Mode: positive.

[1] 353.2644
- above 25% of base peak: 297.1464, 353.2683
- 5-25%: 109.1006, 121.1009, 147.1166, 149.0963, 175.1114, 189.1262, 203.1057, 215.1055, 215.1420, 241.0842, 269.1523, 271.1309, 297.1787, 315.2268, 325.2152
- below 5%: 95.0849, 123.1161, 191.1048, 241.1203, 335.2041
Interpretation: Fragments with one fitting formula: 147.1166 C11H15+, 123.1161 C9H15+, 121.1009 C9H13+, 109.1006 C8H13+, 95.0849 C7H11+. No formula scored well. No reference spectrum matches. Retention 1335 s.

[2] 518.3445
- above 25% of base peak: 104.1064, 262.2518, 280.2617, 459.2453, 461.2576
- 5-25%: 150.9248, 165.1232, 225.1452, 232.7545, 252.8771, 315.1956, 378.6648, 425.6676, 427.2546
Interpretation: Fragments with one fitting formula: 165.1232 C6H17N2O3+, 104.1064 C5H14NO+. No formula scored well. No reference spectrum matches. Retention 1327 s.

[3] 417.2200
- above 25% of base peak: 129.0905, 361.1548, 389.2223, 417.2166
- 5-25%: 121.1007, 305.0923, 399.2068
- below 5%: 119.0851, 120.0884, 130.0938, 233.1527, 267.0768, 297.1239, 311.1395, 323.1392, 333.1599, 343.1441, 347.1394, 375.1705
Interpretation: Fragments with one fitting formula: 129.0905 C7H13O2+, 121.1007 C9H13+, 119.0851 C9H11+. No formula scored well. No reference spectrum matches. Retention 1329 s.

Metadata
Organism: Homo sapiens
Instrument: LTQ Orbitrap Velos
Study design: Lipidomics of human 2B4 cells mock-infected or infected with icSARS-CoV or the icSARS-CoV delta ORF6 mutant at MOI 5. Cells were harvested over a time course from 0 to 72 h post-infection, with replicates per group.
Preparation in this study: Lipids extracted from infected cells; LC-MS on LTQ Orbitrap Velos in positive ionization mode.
Dose: MOI 5
Material: cells
Strain: 2B4
Treatment: mock infection
Method: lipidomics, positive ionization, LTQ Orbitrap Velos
Time: 72 h post-infection
Project: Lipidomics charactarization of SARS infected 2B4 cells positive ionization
Keywords: proteomics
